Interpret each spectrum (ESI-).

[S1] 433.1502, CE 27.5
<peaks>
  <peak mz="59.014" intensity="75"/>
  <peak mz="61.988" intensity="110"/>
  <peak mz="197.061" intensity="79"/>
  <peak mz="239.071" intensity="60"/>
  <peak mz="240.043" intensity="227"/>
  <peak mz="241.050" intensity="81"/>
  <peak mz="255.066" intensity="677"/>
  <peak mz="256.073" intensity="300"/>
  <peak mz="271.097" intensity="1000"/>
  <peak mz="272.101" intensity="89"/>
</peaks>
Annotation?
Ion formula C22H25O9-; adduct and structure open.

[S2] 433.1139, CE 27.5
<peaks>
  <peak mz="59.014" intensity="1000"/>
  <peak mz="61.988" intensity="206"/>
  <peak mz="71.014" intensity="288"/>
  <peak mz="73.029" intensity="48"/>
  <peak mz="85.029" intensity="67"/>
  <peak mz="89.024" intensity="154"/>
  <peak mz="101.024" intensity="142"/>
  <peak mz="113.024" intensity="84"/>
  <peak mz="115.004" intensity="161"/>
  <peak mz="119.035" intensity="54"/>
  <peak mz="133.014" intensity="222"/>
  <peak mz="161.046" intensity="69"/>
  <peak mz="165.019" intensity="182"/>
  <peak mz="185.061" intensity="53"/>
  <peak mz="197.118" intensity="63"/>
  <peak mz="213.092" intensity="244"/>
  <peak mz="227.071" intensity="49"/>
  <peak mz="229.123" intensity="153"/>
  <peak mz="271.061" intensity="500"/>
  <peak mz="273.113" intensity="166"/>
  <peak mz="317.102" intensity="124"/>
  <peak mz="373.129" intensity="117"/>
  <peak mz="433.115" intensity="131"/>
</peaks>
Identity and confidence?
Ion formula probably C21H21O10-.
Peak formulas, by exact mass: 433.115 = precursor | 273.113 = C16H17O4- | 271.061 = C15H11O5- | 229.123 = C15H17O2- | 213.092 = C14H13O2- | 185.061 = C12H9O2- | 165.019 = C8H5O4- | 161.046 = C6H9O5- | 133.014 = C4H5O5- | 119.035 = C4H7O4- | 115.004 = C4H3O4- | 113.024 = C5H5O3- | 101.024 = C4H5O3- | 89.024 = C3H5O3- | 85.029 = C4H5O2- | 73.029 = C3H5O2- | 71.014 = C3H3O2- | 59.014 = C2H3O2-

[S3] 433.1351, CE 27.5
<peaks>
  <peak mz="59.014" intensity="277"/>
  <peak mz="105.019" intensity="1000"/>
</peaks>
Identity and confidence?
Ion formula probably C18H25O12-.
Peak formulas, by exact mass: 105.019 = C3H5O4- | 59.014 = C2H3O2-

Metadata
Organism listed for the study: Bletilla striata
Instrument: Q Exactive
Data set: Reference metabolome of Bletilla striata, several tissues, redundant spectra removed
